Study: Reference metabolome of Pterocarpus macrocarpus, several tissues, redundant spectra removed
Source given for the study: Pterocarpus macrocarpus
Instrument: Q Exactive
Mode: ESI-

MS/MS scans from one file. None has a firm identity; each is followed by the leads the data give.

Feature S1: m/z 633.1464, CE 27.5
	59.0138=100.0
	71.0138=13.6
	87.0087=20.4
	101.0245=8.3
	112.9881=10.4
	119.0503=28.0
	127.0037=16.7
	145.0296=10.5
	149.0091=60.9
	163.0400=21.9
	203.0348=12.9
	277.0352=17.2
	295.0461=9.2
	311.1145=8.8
Ion C29H29O16-, likely [M-H]- of C29H30O16; structure open.
Peaks: 59.0138: C2H3O2-; 71.0138: C3H3O2-; 87.0087: C3H3O3-; 101.0245: C4H5O3-; 112.9881: C4HO4-; 119.0503: C8H7O-; 127.0037: C5H3O4-; 145.0296: C9H5O2-; 149.0091: C4H5O6-; 163.0400: C9H7O3-; 203.0348: C11H7O4-; 277.0352: C13H9O7-; 295.0461: C13H11O8-; 311.1145: C15H19O7-

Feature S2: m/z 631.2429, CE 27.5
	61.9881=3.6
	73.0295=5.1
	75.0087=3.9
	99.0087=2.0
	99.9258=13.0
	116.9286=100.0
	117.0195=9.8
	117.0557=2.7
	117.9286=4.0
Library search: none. Formula: undetermined. Small ions: 117.0195 C4H5O4-, 73.0295 C3H5O2-.

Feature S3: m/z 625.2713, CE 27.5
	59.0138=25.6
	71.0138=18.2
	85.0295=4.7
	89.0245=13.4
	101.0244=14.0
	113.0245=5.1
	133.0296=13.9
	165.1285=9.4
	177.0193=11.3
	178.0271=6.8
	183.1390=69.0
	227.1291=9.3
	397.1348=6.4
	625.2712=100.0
Tentative composition C27H45O16-.
Peaks: 59.0138: C2H3O2-; 71.0138: C3H3O2-; 85.0295: C4H5O2-; 89.0245: C3H5O3-; 101.0244: C4H5O3-; 113.0245: C5H5O3-; 133.0296: C8H5O2-; 165.1285: C11H17O-; 177.0193: C9H5O4-; 183.1390: C11H19O2-; 227.1291: C12H19O4-; 625.2712: C27H45O16- precursor

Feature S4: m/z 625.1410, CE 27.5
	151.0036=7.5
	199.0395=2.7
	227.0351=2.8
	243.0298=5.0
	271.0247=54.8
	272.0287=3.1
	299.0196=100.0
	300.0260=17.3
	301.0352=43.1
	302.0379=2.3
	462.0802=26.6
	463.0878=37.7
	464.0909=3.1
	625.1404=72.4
[M-H]- of C27H30O17; a weak lead is q-Gal-glu, O=c1c(OC2OC(CO)C(O)C(O)C2O)c(-c2ccc(O)c(O)c2)oc2cc(OC3OC(CO)C(O)C(O)C3O)cc(O)c12 or something close to it.
Peaks: 243.0298: C13H7O5-; 301.0352: C15H9O7-; 625.1404: C27H29O17- precursor
Structure candidates for C27H30O17 [M-H]-, most likely first: q-Gal-glu, O=c1c(OC2OC(CO)C(O)C(O)C2O)c(-c2ccc(O)c(O)c2)oc2cc(OC3OC(CO)C(O)C(O)C3O)cc(O)c12 (65%); COC1OC(Oc2cc(O)c3c(=O)c(OC4OC(CO)C(O)C(O)C4O)c(-c4ccc(O)c(O)c4)oc3c2)C(O)C(O)C1O (4%); not listed (31%)

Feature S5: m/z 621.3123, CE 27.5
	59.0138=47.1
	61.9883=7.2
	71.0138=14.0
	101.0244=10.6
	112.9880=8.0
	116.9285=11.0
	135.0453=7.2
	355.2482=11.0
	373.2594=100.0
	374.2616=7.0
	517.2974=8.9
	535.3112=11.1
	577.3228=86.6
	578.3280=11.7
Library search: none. Formula: undetermined. Losses from the precursor: CO2 to 577.3228. Small ions: 101.0244 C4H5O3-, 71.0138 C3H3O2-, 59.0138 C2H3O2-.

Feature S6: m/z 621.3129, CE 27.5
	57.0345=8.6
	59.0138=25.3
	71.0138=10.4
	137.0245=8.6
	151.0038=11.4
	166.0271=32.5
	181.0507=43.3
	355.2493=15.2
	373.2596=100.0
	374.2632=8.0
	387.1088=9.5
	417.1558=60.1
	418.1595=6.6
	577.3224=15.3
Tentative composition C29H49O14-.
Peaks: 57.0345: C3H5O-; 59.0138: C2H3O2-; 71.0138: C3H3O2-; 137.0245: C7H5O3-; 166.0271: C8H6O4-•; 181.0507: C9H9O4-; 355.2493: C20H35O5-; 373.2596: C20H37O6-

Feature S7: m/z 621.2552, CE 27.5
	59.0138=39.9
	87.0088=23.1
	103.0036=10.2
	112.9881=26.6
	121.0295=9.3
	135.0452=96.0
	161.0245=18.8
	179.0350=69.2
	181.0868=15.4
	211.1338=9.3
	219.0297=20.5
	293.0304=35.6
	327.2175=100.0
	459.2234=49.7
Composition C31H41O13-; not identified further.
Peaks: 59.0138: C2H3O2-; 87.0088: C3H3O3-; 103.0036: C3H3O4-; 112.9881: C4HO4-; 121.0295: C7H5O2-; 135.0452: C8H7O2-; 161.0245: C9H5O3-; 179.0350: C9H7O4-; 181.0868: C10H13O3-; 211.1338: C12H19O3-; 219.0297: C11H7O5-; 293.0304: C13H9O8-

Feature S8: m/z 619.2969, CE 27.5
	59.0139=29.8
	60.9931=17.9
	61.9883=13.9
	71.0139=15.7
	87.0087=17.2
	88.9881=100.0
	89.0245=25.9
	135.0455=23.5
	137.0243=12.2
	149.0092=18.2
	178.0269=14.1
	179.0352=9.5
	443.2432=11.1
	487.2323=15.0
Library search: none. Formula: undetermined. Small ions: 137.0243 C7H5O3-, 89.0245 C3H5O3-, 87.0087 C3H3O3-, 71.0139 C3H3O2-, 59.0139 C2H3O2-.

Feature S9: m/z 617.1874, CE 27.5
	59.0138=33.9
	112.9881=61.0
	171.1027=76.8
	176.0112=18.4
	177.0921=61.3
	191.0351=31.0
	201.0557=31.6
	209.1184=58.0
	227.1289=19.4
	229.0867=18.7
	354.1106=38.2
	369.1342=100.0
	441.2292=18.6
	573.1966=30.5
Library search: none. Formula: undetermined. Small ions: 171.1027 C9H15O3-, 59.0138 C2H3O2-.

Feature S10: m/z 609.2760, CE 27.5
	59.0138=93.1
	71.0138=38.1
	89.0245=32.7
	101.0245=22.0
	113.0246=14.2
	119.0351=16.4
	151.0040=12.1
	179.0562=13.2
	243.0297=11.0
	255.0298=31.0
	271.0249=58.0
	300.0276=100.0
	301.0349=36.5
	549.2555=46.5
Tentative composition C27H45O15-.
Peaks: 59.0138: C2H3O2-; 71.0138: C3H3O2-; 89.0245: C3H5O3-; 101.0245: C4H5O3-; 113.0246: C5H5O3-; 119.0351: C4H7O4-; 179.0562: C6H11O6-; 243.0297: C13H7O5-; 300.0276: C15H8O7-•; 549.2555: C25H41O13- (loss of C2H4O2)

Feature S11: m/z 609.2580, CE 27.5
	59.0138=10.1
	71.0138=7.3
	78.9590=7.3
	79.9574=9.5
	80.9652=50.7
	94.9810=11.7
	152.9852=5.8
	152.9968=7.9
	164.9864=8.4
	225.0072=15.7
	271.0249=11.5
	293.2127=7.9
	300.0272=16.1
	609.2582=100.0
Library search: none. Formula: undetermined. Small ions: 71.0138 C3H3O2-, 59.0138 C2H3O2-.

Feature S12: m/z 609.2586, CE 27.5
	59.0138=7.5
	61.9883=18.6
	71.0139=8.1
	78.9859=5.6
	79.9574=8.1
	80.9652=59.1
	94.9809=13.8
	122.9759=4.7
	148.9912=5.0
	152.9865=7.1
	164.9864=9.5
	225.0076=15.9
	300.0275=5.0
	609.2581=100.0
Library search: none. Formula: undetermined. Small ions: 71.0139 C3H3O2-, 59.0138 C2H3O2-.

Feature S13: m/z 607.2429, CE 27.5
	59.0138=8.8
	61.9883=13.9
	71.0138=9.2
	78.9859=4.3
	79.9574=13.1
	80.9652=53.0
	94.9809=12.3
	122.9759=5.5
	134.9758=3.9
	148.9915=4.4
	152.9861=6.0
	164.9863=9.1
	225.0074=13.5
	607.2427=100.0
Tentative composition C27H43O13S-.
Peaks: 59.0138: C2H3O2-; 71.0138: C3H3O2-; 78.9859: CH3O2S-; 80.9652: HO3S-; 94.9809: CH3O3S-; 122.9759: C2H3O4S-; 134.9758: C3H3O4S-; 148.9915: C4H5O4S-; 152.9861: C3H5O5S-; 164.9863: C4H5O5S-; 225.0074: C6H9O7S-; 607.2427: C27H43O13S- precursor

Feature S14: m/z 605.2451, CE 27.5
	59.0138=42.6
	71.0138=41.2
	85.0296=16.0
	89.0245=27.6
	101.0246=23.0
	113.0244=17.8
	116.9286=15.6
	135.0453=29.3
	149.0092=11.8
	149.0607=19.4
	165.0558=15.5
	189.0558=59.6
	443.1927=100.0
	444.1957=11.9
Tentative composition C27H41O15-.
Peaks: 59.0138: C2H3O2-; 71.0138: C3H3O2-; 85.0296: C4H5O2-; 89.0245: C3H5O3-; 101.0246: C4H5O3-; 113.0244: C5H5O3-; 135.0453: C8H7O2-; 149.0092: C4H5O6-; 149.0607: C9H9O2-; 165.0558: C9H9O3-; 189.0558: C11H9O3-; 443.1927: C21H31O10-

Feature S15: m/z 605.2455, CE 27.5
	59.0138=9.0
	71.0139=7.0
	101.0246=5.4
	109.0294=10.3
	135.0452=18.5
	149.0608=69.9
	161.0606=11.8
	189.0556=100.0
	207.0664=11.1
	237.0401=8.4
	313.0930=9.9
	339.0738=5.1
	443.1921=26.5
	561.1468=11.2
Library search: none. Formula: undetermined. Small ions: 109.0294 C6H5O2-, 101.0246 C4H5O3-, 71.0139 C3H3O2-, 59.0138 C2H3O2-.

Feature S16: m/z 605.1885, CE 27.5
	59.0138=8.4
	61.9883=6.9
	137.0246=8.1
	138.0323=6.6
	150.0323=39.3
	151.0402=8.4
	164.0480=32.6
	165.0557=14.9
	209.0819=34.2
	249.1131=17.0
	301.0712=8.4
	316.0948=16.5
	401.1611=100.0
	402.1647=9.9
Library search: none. Formula: undetermined. Small ions: 151.0402 C8H7O3-, 59.0138 C2H3O2-.

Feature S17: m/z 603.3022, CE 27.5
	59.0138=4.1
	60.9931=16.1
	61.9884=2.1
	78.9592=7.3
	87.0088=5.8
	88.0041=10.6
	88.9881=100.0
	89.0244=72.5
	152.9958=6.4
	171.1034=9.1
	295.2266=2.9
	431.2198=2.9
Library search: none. Formula: undetermined. Small ions: 171.1034 C9H15O3-, 89.0244 C3H5O3-, 87.0088 C3H3O3-.

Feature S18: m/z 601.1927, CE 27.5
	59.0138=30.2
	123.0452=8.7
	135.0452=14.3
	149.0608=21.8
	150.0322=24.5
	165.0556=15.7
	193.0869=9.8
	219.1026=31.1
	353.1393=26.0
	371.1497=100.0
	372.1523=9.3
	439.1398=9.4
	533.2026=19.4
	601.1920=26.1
Tentative composition C30H33O13-.

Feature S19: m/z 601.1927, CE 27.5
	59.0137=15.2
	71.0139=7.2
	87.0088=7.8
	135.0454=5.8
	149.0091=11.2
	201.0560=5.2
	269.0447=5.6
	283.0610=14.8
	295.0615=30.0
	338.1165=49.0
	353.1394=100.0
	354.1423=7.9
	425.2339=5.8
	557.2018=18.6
Ion C30H33O13-, likely [M-H]- of C30H34O13; structure open. Class: Isoflavonoids.
Peaks: 59.0137: C2H3O2-; 71.0139: C3H3O2-; 87.0088: C3H3O3-; 135.0454: C8H7O2-; 149.0091: C4H5O6-; 201.0560: C12H9O3-; 283.0610: C16H11O5-; 295.0615: C17H11O5-; 338.1165: C20H18O5-•; 353.1394: C21H21O5-
Structure candidates for C30H34O13 [M-H]-, most likely first: COc1ccc2c(c1OC)OC1c3ccc(OC4OC(COC(=O)CC(=O)O)C(O)C(O)C4O)cc3OC3(CCCC3)C21 (15%); not listed (85%)

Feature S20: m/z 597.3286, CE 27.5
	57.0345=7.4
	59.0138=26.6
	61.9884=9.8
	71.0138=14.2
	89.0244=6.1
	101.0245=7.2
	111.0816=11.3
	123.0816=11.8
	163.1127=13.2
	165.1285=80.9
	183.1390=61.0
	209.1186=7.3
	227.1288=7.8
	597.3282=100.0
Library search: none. Formula: undetermined. Small ions: 165.1285 C11H17O-, 123.0816 C8H11O-, 111.0816 C7H11O-, 101.0245 C4H5O3-, 89.0244 C3H5O3-, 71.0138 C3H3O2-, 59.0138 C2H3O2-, 57.0345 C3H5O-.

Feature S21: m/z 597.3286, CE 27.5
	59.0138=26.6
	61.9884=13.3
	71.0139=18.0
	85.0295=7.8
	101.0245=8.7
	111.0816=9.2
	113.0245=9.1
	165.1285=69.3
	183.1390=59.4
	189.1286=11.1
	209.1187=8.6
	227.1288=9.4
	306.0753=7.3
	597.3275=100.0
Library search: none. Formula: undetermined. Small ions: 165.1285 C11H17O-, 113.0245 C5H5O3-, 111.0816 C7H11O-, 101.0245 C4H5O3-, 85.0295 C4H5O2-, 71.0139 C3H3O2-, 59.0138 C2H3O2-.

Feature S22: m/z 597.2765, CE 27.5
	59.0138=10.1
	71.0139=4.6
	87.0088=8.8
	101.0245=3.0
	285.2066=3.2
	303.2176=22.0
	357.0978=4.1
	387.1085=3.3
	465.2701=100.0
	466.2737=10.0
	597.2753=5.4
Tentative composition C26H45O15-.

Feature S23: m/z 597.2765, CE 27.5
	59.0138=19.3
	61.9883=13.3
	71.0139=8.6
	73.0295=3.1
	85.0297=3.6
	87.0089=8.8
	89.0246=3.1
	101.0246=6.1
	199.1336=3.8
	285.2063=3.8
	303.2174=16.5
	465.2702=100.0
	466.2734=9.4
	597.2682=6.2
Tentative composition C26H45O15-.

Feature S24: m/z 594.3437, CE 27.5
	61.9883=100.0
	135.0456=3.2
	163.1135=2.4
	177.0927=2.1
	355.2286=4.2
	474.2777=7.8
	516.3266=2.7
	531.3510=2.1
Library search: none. Tentative formulas, best first: C35H48NO7- 0.83.

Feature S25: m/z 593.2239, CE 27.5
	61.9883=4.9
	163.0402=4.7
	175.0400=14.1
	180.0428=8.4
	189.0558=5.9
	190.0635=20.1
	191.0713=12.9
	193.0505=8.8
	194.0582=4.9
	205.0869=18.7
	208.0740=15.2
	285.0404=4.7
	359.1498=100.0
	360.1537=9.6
Ion C29H37O13-, likely [M-H]- of C29H38O13; structure open.

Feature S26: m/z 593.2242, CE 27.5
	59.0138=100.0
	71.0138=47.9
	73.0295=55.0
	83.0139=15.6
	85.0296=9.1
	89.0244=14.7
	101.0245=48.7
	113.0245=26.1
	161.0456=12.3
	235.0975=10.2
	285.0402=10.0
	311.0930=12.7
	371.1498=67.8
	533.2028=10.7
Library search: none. Formula: undetermined. Small ions: 113.0245 C5H5O3-, 101.0245 C4H5O3-, 89.0244 C3H5O3-, 85.0296 C4H5O2-, 83.0139 C4H3O2-, 73.0295 C3H5O2-, 71.0138 C3H3O2-, 59.0138 C2H3O2-.

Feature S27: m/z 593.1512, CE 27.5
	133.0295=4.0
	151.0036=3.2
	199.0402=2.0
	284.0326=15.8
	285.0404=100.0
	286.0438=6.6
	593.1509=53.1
[M-H]- of C27H30O15; a weak lead is Veronicastroside, CC1OC(OC2C(Oc3cc(O)c4c(=O)cc(-c5ccc(O)c(O)c5)oc4c3)OC(CO)C(O)C2O)C(O)C(O)C1O or something close to it. Class: Flavonoids.
Peaks: 133.0295: C8H5O2-; 284.0326: C15H8O6-•; 285.0404: C15H9O6-; 593.1509: C27H29O15- precursor
Structure candidates for C27H30O15 [M-H]-, most likely first: Veronicastroside, CC1OC(OC2C(Oc3cc(O)c4c(=O)cc(-c5ccc(O)c(O)c5)oc4c3)OC(CO)C(O)C2O)C(O)C(O)C1O (59%); not listed (41%)

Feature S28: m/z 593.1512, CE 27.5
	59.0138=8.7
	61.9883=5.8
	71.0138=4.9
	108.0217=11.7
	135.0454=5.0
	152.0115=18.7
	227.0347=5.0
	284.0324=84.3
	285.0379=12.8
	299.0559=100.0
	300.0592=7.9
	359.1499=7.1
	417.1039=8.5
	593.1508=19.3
Composition C27H29O15-; not identified further.
Peaks: 59.0138: C2H3O2-; 71.0138: C3H3O2-; 108.0217: C6H4O2-•; 135.0454: C8H7O2-; 152.0115: C7H4O4-•; 227.0347: C13H7O4-; 284.0324: C15H8O6-•; 417.1039: C17H21O12-; 593.1508: C27H29O15- precursor

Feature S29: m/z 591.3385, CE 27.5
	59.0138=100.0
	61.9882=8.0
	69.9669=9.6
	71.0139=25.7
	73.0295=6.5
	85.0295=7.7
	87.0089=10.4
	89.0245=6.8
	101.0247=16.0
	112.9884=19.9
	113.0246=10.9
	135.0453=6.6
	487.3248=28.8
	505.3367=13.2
Ion C29H51O12-, likely [M-H]- of C29H52O12; structure open.
Peaks: 59.0138: C2H3O2-; 71.0139: C3H3O2-; 73.0295: C3H5O2-; 85.0295: C4H5O2-; 87.0089: C3H3O3-; 89.0245: C3H5O3-; 101.0247: C4H5O3-; 112.9884: C4HO4-; 113.0246: C5H5O3-; 135.0453: C8H7O2-
